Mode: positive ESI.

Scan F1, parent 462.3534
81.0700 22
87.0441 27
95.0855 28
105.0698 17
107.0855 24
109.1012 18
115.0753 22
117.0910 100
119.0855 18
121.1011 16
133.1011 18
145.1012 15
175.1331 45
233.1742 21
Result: Fragments with one fitting formula: 145.1012 C11H13+, 133.1011 C10H13+, 121.1011 C9H13+, 119.0855 C9H11+, 117.0910 C6H13O2+, 115.0753 C6H11O2+, 109.1012 C8H13+, 107.0855 C8H11+, 105.0698 C8H9+, 95.0855 C7H11+, 87.0441 C4H7O2+, 81.0700 C6H9+. Candidate ion formulas, none certain: C23H48N3O6+ 0.08. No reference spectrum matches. Elutes at 629 s.

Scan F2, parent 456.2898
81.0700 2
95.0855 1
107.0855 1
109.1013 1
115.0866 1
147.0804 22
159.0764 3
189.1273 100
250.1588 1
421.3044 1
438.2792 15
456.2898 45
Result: [M+H]+ of C31H37NO2; a weak lead is CC(C)c1ccc(C(=O)CCCN2CCC(C(O)(c3ccccc3)c3ccccc3)CC2)cc1 or something close to it. Elutes at 567 s.
Ranked candidates for C31H37NO2 [M+H]+: CC(C)c1ccc(C(=O)CCCN2CCC(C(O)(c3ccccc3)c3ccccc3)CC2)cc1 (34%); CCCc1ccc(C(=O)CCCN2CCC(C(O)(c3ccccc3)c3ccccc3)CC2)cc1 (17%); something else (49%)
Annotated peaks: 456.2898 = C31H38NO2+ precursor; 438.2792 = C31H36NO+ (loss of H2O); 189.1273 = C13H17O+; 147.0804 = C10H11O+

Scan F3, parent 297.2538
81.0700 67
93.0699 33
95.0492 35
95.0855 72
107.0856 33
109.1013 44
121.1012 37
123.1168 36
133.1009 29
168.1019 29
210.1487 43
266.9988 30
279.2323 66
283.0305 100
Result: Fragments with one fitting formula: 168.1019 C9H14NO2+, 133.1009 C10H13+, 123.1168 C9H15+, 121.1012 C9H13+, 109.1013 C8H13+, 107.0856 C8H11+, 95.0855 C7H11+, 95.0492 C6H7O+, 93.0699 C7H9+, 81.0700 C6H9+. No confident formula. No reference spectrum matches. Elutes at 631 s.

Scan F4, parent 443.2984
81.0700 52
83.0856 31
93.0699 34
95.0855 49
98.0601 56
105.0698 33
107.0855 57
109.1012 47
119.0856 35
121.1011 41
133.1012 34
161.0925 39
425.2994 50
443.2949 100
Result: Fragments with one fitting formula: 161.0925 C6H13N2O3+, 133.1012 C10H13+, 121.1011 C9H13+, 119.0856 C9H11+, 109.1012 C8H13+, 107.0855 C8H11+, 105.0698 C8H9+, 98.0601 C5H8NO+, 95.0855 C7H11+, 93.0699 C7H9+, 83.0856 C6H11+, 81.0700 C6H9+. No confident formula. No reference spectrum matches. Elutes at 640 s.

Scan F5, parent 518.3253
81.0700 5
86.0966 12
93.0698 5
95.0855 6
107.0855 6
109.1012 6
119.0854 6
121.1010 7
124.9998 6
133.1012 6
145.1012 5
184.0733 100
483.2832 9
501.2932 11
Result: Ion C26H49NO7P+, likely [M+H]+ of C26H48NO7P; structure open. Likely class: Glycerophospholipids. A better scan would help confirm this. Elutes at 582 s.
Annotated peaks: 184.0733 = C5H15NO4P+; 145.1012 = C11H13+; 133.1012 = C10H13+; 124.9998 = C2H6O4P+; 121.1010 = C9H13+; 119.0854 = C9H11+; 109.1012 = C8H13+; 107.0855 = C8H11+; 95.0855 = C7H11+; 93.0698 = C7H9+; 86.0966 = C5H12N+; 81.0700 = C6H9+

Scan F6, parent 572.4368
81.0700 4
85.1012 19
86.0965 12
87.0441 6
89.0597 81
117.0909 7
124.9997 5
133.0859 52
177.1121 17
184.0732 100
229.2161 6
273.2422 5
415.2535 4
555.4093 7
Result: Fragments with one fitting formula: 133.0859 C6H13O3+, 117.0909 C6H13O2+, 89.0597 C4H9O2+, 87.0441 C4H7O2+, 86.0965 C5H12N+, 85.1012 C6H13+. Often a marker: 133.0859 (polyethylene glycol unit), 89.0597 (polyethylene glycol unit); isomers are possible. No confident formula. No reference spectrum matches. Elutes at 619 s.

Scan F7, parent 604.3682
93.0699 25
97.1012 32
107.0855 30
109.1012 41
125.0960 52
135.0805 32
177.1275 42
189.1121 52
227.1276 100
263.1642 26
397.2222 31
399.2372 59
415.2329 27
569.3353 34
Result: Fragments with one fitting formula: 135.0805 C9H11O+, 125.0960 C8H13O+, 109.1012 C8H13+, 107.0855 C8H11+, 97.1012 C7H13+, 93.0699 C7H9+. Candidate ion formulas, none certain: C30H54NO11+ 0.19. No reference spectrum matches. Elutes at 598 s.

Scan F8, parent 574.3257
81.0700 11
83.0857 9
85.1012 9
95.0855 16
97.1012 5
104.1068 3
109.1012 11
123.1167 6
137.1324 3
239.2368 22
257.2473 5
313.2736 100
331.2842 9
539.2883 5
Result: A weak lead: SQMG 16:0, C25H48O11S, [M+NH4]+. Elutes at 626 s.
Annotated peaks: 539.2883 = C25H47O10S+ (loss of H2O + NH3); 331.2842 = C19H39O4+; 313.2736 = C19H37O3+; 257.2473 = C16H33O2+; 239.2368 = C16H31O+; 123.1167 = C9H15+; 109.1012 = C8H13+; 97.1012 = C7H13+; 95.0855 = C7H11+; 85.1012 = C6H13+; 83.0857 = C6H11+; 81.0700 = C6H9+

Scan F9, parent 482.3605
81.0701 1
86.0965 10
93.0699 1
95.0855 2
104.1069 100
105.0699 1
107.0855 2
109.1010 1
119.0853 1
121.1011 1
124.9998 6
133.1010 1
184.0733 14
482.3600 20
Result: Probably LPC O-16:0, C24H52NO6P, as [M+H]+. Elutes at 624 s.
Annotated peaks: 482.3600 = C24H53NO6P+ precursor; 184.0733 = C5H15NO4P+; 124.9998 = C2H6O4P+; 104.1069 = C5H14NO+; 86.0965 = C5H12N+

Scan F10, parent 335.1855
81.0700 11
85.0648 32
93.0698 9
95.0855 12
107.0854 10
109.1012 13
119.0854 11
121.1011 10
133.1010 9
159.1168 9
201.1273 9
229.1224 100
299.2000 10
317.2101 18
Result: Ion C19H27O5+, likely [M+H]+ of C19H26O5; structure open. Likely class: Prenol lipids. Elutes at 591 s.
Annotated peaks: 229.1224 = C15H17O2+; 201.1273 = C14H17O+; 159.1168 = C12H15+; 133.1010 = C10H13+; 121.1011 = C9H13+; 119.0854 = C9H11+; 109.1012 = C8H13+; 107.0854 = C8H11+; 95.0855 = C7H11+; 93.0698 = C7H9+; 85.0648 = C5H9O+; 81.0700 = C6H9+

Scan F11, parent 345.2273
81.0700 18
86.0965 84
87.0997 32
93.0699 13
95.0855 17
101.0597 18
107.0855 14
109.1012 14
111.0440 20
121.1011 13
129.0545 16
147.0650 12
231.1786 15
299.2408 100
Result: Fragments with one fitting formula: 147.0650 C6H11O4+, 129.0545 C6H9O3+, 121.1011 C9H13+, 111.0440 C6H7O2+, 109.1012 C8H13+, 107.0855 C8H11+, 101.0597 C5H9O2+, 95.0855 C7H11+, 93.0699 C7H9+, 86.0965 C5H12N+, 81.0700 C6H9+. Often a marker: 86.0965 (leucine or isoleucine immonium); isomers are possible. No confident formula. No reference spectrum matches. Elutes at 577 s.

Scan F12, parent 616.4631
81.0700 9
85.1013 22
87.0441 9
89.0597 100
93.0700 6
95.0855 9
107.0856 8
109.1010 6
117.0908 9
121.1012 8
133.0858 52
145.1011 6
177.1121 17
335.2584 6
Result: [M+NH4]+ of C30H62O11; a weak lead is CCCCCCCCCCOCCOCCOCCOCCOCCOCCOCCOCCOCCOCCO or something close to it. Likely class: Organooxygen compounds. Elutes at 618 s.
Ranked candidates for C30H62O11 [M+NH4]+: CCCCCCCCCCOCCOCCOCCOCCOCCOCCOCCOCCOCCOCCO (35%); something else (65%)
Annotated peaks: 335.2584 = C21H35O3+; 177.1121 = C8H17O4+; 145.1011 = C11H13+; 133.0858 = C6H13O3+; 121.1012 = C9H13+; 117.0908 = C6H13O2+; 109.1010 = C8H13+; 107.0856 = C8H11+; 95.0855 = C7H11+; 93.0700 = C7H9+; 89.0597 = C4H9O2+; 87.0441 = C4H7O2+; 85.1013 = C6H13+; 81.0700 = C6H9+

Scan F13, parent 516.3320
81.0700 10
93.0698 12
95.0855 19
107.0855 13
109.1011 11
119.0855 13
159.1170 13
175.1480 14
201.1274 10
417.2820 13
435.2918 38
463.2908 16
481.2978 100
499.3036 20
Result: Ion C30H46NO6+, likely [M+NH4]+ of C30H42O6; structure open. Elutes at 599 s.

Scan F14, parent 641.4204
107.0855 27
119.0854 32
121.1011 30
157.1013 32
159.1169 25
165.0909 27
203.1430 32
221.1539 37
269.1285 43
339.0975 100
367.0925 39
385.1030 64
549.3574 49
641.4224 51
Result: Composition C42H57O5+; not identified further. Elutes at 615 s.
Ranked candidates for C42H58O6 [M+H-H2O]+: Fucoxanthin, CC(=O)OC1CC(C)(C)C(=C=CC(C)=CC=CC(C)=CC=CC=C(C)C=CC=C(C)C(=O)CC23OC2(C)CC(O)CC3(C)C)C(C)(O)C1 (23%); something else (77%)
Annotated peaks: 641.4224 = C42H57O5+ precursor; 549.3574 = C35H49O5+ (loss of C7H8); 221.1539 = C14H21O2+; 203.1430 = C14H19O+; 165.0909 = C10H13O2+; 159.1169 = C12H15+; 157.1013 = C12H13+; 121.1011 = C9H13+; 119.0854 = C9H11+; 107.0855 = C8H11+

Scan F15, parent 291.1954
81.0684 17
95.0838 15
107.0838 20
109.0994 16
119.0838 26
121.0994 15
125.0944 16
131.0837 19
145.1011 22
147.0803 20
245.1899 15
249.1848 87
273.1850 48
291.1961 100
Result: Ion C18H27O3+, likely [M+H]+ of C18H26O3; structure open. A better scan would help confirm this. Elutes at 609 s.
Ranked candidates for C18H26O3 [M+H]+: 15,16-bisnor-13-oxo-8(17),11Elabdadien-19-oic acid, C=C1CCC2C(C)(C(=O)O)CCCC2(C)C1C=CC(C)=O (18%); something else (82%)
Annotated peaks: 291.1961 = C18H27O3+ precursor; 273.1850 = C18H25O2+ (loss of H2O); 249.1848 = C16H25O2+ (loss of C2H2O); 245.1899 = C17H25O+ (loss of CH2O2); 147.0803 = C10H11O+; 145.1011 = C11H13+

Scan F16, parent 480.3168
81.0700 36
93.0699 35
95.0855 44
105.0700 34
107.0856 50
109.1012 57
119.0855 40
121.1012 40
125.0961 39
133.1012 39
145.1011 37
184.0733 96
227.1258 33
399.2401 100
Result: Fragments with one fitting formula: 145.1011 C11H13+, 133.1012 C10H13+, 125.0961 C8H13O+, 121.1012 C9H13+, 119.0855 C9H11+, 109.1012 C8H13+, 107.0856 C8H11+, 105.0700 C8H9+, 95.0855 C7H11+, 93.0699 C7H9+, 81.0700 C6H9+. No confident formula. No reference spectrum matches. Elutes at 566 s.

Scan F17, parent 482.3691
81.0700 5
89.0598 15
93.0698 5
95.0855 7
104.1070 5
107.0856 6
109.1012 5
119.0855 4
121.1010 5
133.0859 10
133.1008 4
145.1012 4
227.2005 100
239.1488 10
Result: [M+NH4]+ of C24H48O8; a weak lead is CCCCCCCCCCCC(=O)OCCOCCOCCOCCOCCOCCO or something close to it. Likely class: Fatty Acyls. Elutes at 639 s.
Ranked candidates for C24H48O8 [M+NH4]+: CCCCCCCCCCCC(=O)OCCOCCOCCOCCOCCOCCO (56%); something else (44%)
Annotated peaks: 239.1488 = C10H23O6+; 227.2005 = C14H27O2+; 133.1008 = C10H13+; 133.0859 = C6H13O3+; 121.1010 = C9H13+; 119.0855 = C9H11+; 109.1012 = C8H13+; 107.0856 = C8H11+; 95.0855 = C7H11+; 93.0698 = C7H9+; 89.0598 = C4H9O2+; 81.0700 = C6H9+

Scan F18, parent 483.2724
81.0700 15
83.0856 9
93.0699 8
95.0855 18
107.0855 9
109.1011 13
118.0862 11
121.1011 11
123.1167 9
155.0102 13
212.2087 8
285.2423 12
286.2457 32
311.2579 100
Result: Ion C22H44O9P+, likely [M+H]+ of C22H43O9P; structure open. Likely class: Glycerophospholipids. Elutes at 605 s.
Annotated peaks: 311.2579 = C19H35O3+; 285.2423 = C17H33O3+; 155.0102 = C3H8O5P+; 123.1167 = C9H15+; 121.1011 = C9H13+; 109.1011 = C8H13+; 107.0855 = C8H11+; 95.0855 = C7H11+; 93.0699 = C7H9+; 83.0856 = C6H11+; 81.0700 = C6H9+

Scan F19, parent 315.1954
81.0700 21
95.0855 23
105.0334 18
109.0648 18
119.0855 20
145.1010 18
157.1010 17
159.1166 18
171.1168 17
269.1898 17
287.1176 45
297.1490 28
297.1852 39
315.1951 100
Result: Composition C20H27O3+; not identified further. Elutes at 543 s.
Annotated peaks: 315.1951 = C20H27O3+ precursor; 297.1852 = C20H25O2+ (loss of H2O); 269.1898 = C19H25O+ (loss of CH2O2); 171.1168 = C13H15+; 159.1166 = C12H15+; 157.1010 = C12H13+; 145.1010 = C11H13+; 119.0855 = C9H11+; 109.0648 = C7H9O+; 105.0334 = C7H5O+; 95.0855 = C7H11+; 81.0700 = C6H9+

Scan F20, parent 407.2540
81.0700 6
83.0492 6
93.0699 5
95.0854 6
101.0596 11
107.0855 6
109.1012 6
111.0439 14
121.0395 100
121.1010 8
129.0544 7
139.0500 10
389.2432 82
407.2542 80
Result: Ion C22H35N2O5+, likely [M+H]+ of C22H34N2O5; structure open. A better scan would help confirm this. Elutes at 553 s.
Ranked candidates for C22H34N2O5 [M+H]+: O=C(O)CCCCCCCCCCCCCCC(=O)Nc1ncccc1C(=O)O (in silico) (13%); something else (87%)
Annotated peaks: 407.2542 = C22H35N2O5+ precursor; 389.2432 = C22H33N2O4+ (loss of H2O); 139.0500 = C6H7N2O2+; 129.0544 = C6H9O3+; 121.1010 = C9H13+; 121.0395 = C6H5N2O+; 111.0439 = C6H7O2+; 109.1012 = C8H13+; 107.0855 = C8H11+; 101.0596 = C5H9O2+; 95.0854 = C7H11+; 93.0699 = C7H9+; 83.0492 = C5H7O+; 81.0700 = C6H9+

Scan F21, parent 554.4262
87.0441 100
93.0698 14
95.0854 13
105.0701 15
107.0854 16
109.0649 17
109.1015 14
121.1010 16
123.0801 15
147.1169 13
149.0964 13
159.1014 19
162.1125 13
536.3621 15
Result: Candidate ion formulas, none certain: C28H60NO9+ 0.76. Top candidate: [M+NH4]+ of C28H56O9. Under C28H60NO9+: assigned ions: 162.1125 C7H16NO3+, 159.1014 C8H15O3+, 149.0964 C10H13O+, 147.1169 C11H15+, 123.0801 C8H11O+, 121.1010 C9H13+, 109.1015 C8H13+, 109.0649 C7H9O+, 107.0854 C8H11+, 105.0701 C8H9+, 95.0854 C7H11+, 93.0698 C7H9+, 87.0441 C4H7O2+. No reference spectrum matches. Elutes at 554 s.

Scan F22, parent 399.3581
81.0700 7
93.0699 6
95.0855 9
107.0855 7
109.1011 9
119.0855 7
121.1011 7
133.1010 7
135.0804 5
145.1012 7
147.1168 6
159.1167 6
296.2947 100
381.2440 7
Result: Candidate ion formulas, none certain: C23H47N2O3+ 0.77. Top candidate: [M+H]+ of C23H46N2O3. Under C23H47N2O3+: peaks explained: 296.2947 C19H38NO+, 159.1167 C12H15+, 147.1168 C11H15+, 145.1012 C11H13+, 135.0804 C9H11O+, 133.1010 C10H13+, 121.1011 C9H13+, 119.0855 C9H11+, 109.1011 C8H13+, 107.0855 C8H11+, 95.0855 C7H11+, 93.0699 C7H9+, 81.0700 C6H9+. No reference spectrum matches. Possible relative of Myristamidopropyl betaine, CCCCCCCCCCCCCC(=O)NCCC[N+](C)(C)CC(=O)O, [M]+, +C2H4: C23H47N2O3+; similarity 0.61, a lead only. Elutes at 613 s.

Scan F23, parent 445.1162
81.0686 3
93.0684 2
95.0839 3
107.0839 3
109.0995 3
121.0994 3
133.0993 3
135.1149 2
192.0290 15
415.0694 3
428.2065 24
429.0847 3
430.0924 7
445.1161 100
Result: No confident formula. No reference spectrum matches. Elutes at 609 s.

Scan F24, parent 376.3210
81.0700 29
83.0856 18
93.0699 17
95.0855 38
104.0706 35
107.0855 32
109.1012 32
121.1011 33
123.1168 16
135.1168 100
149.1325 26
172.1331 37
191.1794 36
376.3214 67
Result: Ion C24H42NO2+, likely [M+H]+ of C24H41NO2; structure open. A better scan would help confirm this. Elutes at 586 s.
Annotated peaks: 376.3214 = C24H42NO2+ precursor; 191.1794 = C14H23+; 172.1331 = C9H18NO2+; 149.1325 = C11H17+; 135.1168 = C10H15+; 123.1168 = C9H15+; 121.1011 = C9H13+; 109.1012 = C8H13+; 107.0855 = C8H11+; 104.0706 = C4H10NO2+; 95.0855 = C7H11+; 93.0699 = C7H9+; 83.0856 = C6H11+; 81.0700 = C6H9+

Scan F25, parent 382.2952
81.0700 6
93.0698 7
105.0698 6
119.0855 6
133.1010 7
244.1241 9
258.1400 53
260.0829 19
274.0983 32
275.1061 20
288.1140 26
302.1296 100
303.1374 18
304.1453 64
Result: Fragments with one fitting formula: 133.1010 C10H13+, 119.0855 C9H11+, 105.0698 C8H9+, 93.0698 C7H9+, 81.0700 C6H9+. No confident formula. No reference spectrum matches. Elutes at 555 s.

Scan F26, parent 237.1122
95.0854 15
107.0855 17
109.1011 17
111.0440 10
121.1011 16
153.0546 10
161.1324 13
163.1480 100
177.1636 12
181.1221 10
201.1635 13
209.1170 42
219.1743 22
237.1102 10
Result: Ion formula probably C13H17O4+. Elutes at 606 s.

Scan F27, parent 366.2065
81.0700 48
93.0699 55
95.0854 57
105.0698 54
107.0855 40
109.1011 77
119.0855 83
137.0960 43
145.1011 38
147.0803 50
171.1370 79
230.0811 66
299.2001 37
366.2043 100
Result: Ion C23H28NO3+, likely [M+H]+ of C23H27NO3; structure open. A better scan would help confirm this. Elutes at 607 s.
Annotated peaks: 366.2043 = C23H28NO3+ precursor; 299.2001 = C20H27O2+ (loss of C3HNO); 230.0811 = C13H12NO3+; 171.1370 = C10H19O2+; 147.0803 = C10H11O+; 145.1011 = C11H13+; 137.0960 = C9H13O+; 119.0855 = C9H11+; 109.1011 = C8H13+; 107.0855 = C8H11+; 105.0698 = C8H9+; 95.0854 = C7H11+; 93.0699 = C7H9+; 81.0700 = C6H9+

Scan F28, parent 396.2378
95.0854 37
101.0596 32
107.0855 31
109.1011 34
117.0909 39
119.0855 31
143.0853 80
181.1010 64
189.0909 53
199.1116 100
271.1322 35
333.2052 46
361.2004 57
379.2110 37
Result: Ion formula probably C21H34NO6+. A better scan would help confirm this. Elutes at 549 s.
Annotated peaks: 379.2110 = C21H31O6+ (loss of NH3); 361.2004 = C21H29O5+ (loss of H2O + NH3); 333.2052 = C20H29O4+ (loss of CH5NO2); 199.1116 = C14H15O+; 189.0909 = C12H13O2+; 181.1010 = C14H13+; 143.0853 = C11H11+; 119.0855 = C9H11+; 117.0909 = C6H13O2+; 109.1011 = C8H13+; 107.0855 = C8H11+; 101.0596 = C5H9O2+; 95.0854 = C7H11+

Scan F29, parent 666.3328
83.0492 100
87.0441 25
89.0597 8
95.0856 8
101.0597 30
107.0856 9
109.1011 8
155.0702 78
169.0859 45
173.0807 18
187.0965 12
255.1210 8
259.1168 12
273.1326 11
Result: Ion C30H52NO15+, likely [M+NH4]+ of C30H48O15; structure open. A better scan would help confirm this. Elutes at 574 s.
Annotated peaks: 273.1326 = C13H21O6+; 259.1168 = C12H19O6+; 187.0965 = C9H15O4+; 173.0807 = C8H13O4+; 169.0859 = C9H13O3+; 155.0702 = C8H11O3+; 109.1011 = C8H13+; 107.0856 = C8H11+; 101.0597 = C5H9O2+; 95.0856 = C7H11+; 89.0597 = C4H9O2+; 87.0441 = C4H7O2+; 83.0492 = C5H7O+

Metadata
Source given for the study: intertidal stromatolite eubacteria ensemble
Instrument: Q Exactive
Preparation in this study: Water filtered, solid-phase extracted (PPL), eluted with methanol; reverse-phase C18 LC-MS on Q Exactive, positive electrospray.
Site: S2
Extract: methanol (100%)
Setting: stromatolite barrage pool
Material: pool water (dissolved organic matter)
Method: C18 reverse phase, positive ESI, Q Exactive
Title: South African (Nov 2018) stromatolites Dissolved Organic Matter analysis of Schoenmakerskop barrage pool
